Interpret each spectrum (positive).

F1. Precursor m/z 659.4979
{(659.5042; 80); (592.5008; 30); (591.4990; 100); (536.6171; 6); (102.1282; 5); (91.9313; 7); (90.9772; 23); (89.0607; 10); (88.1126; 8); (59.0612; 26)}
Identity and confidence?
Low-mass fragments fit 102.1282 C6H16N+, 89.0607 C4H9O2+, 88.1126 C5H14N+, 59.0612 C2H7N2+. No formula scored well. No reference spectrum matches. tR 840 s.

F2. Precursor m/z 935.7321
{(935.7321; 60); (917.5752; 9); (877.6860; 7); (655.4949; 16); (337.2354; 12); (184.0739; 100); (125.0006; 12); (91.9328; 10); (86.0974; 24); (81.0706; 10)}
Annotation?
Low-mass fragments fit 86.0974 C5H12N+, 81.0706 C6H9+. No formula scored well. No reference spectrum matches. tR 842 s.

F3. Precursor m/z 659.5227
{(659.5219; 100) (C39H72NaO6+ precursor); (127.1121; 9) (C8H15O+); (95.0862; 7) (C7H11+); (91.9333; 7); (89.0603; 7); (88.1128; 22); (81.0706; 8) (C6H9+); (71.0862; 7) (C5H11+); (59.0611; 10); (57.0708; 12) (C4H9+)}
What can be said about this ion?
Ion formula C39H72NaO6+; adduct and structure open. Likely class: Glycerolipids. tR 847 s.

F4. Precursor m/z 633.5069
{(633.5077; 100) (C37H70NaO6+ precursor); (467.4147; 3) (C29H55O4+ loss of C8H15NaO2); (355.2833; 8); (127.1121; 4) (C8H15O+); (95.0863; 4) (C7H11+); (91.9322; 15); (81.0706; 4) (C6H9+); (71.0861; 10) (C5H11+); (59.0614; 22); (57.0707; 10) (C4H9+)}
What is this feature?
Ion formula C37H70NaO6+; adduct and structure open. Likely class: Glycerolipids. This ion alone may not settle the call. tR 847 s.

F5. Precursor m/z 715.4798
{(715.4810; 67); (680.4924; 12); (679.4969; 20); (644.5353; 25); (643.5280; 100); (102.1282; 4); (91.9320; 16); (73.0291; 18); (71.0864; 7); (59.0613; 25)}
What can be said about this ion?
Low-mass fragments fit 73.0291 C3H5O2+, 71.0864 C5H11+, 59.0613 C2H7N2+. No formula scored well. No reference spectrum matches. tR 847 s.

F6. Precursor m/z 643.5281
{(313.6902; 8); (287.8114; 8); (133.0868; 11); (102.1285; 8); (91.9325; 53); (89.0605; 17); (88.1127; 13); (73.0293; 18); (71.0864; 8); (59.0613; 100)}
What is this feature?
Ion formula C39H72NaO5+; adduct and structure open. This ion alone may not settle the call. tR 848 s.

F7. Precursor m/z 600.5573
{(566.5239; 36); (565.5199; 100) (C36H69O4+ loss of H2O + NH3); (313.2733; 42) (C19H37O3+); (95.0862; 33) (C7H11+); (91.9298; 41); (89.0604; 38); (88.1127; 34); (85.1020; 37) (C6H13+); (71.0864; 52) (C5H11+); (57.0707; 32) (C4H9+)}
Best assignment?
Best ion formula, uncertain: C36H74NO5+. Likely class: Glycerolipids. tR 854 s.

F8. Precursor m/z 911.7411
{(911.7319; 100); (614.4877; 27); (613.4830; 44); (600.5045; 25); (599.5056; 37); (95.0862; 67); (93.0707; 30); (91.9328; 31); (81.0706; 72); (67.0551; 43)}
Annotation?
Low-mass fragments fit 95.0862 C7H11+, 93.0707 C7H9+, 81.0706 C6H9+, 67.0551 C5H7+. No formula scored well. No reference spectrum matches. tR 861 s.

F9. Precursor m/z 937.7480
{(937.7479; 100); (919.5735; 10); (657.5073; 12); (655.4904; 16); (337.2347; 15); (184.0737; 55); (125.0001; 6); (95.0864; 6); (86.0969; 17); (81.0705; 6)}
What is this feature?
Low-mass fragments fit 95.0864 C7H11+, 86.0969 C5H12N+, 81.0705 C6H9+. No formula scored well. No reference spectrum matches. tR 862 s.

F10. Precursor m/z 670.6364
{(670.6338; 48) (C41H84NO5+ precursor); (652.6269; 73) (C41H82NO4+ loss of H2O); (553.6135; 100); (552.6096; 92) (C37H78NO+ loss of C4H6O4); (296.3318; 40) (C20H42N+); (282.2798; 69) (C18H36NO+); (264.2686; 33) (C18H34N+); (118.1237; 27) (C6H16NO+); (60.0454; 71) (C2H6NO+); (58.0662; 29) (C3H8N+)}
What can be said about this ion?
Ion formula C41H84NO5+; adduct and structure open. tR 863 s.

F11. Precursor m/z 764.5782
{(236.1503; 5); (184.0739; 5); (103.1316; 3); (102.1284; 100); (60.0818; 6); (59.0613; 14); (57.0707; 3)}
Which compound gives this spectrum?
Low-mass fragments fit 102.1284 C6H16N+, 60.0818 C3H10N+, 59.0613 C2H7N2+. No formula scored well. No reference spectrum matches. tR 863 s.

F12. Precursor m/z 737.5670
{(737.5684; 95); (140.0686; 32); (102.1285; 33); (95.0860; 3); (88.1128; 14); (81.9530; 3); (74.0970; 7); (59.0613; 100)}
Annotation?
Best ion formula, uncertain: C42H82KO7+. This ion alone may not settle the call. Some main peaks are unassigned, so the spectrum may be mixed. tR 864 s.

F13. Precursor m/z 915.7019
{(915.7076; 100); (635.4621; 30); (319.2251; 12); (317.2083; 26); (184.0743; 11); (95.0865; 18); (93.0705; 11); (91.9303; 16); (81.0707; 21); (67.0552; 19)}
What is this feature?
Low-mass fragments fit 95.0865 C7H11+, 93.0705 C7H9+, 81.0707 C6H9+, 67.0552 C5H7+. No formula scored well. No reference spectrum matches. tR 870 s.

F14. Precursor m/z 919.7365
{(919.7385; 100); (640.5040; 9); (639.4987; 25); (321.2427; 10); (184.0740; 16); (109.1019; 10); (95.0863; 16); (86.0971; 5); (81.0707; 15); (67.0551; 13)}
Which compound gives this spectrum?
Low-mass fragments fit 109.1019 C8H13+, 95.0863 C7H11+, 86.0971 C5H12N+, 81.0707 C6H9+, 67.0551 C5H7+. No formula scored well. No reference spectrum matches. tR 874 s.

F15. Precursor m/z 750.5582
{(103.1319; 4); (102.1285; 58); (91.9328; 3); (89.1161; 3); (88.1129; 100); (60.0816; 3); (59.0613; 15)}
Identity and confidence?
Low-mass fragments fit 102.1285 C6H16N+, 88.1129 C5H14N+, 59.0613 C2H7N2+. No formula scored well. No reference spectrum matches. tR 877 s.

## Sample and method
Sample origin: Homo sapiens
Acquired on: Q-Exactive
Preparation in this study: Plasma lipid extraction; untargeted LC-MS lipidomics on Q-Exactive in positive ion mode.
Clinical group: early-stage lung cancer
Method: positive mode LC-MS, Q-Exactive
Material: plasma
Study: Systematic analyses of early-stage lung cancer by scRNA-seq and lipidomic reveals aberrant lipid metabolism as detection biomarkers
Tags: lung cancer, early detection, lipidomics, plasma
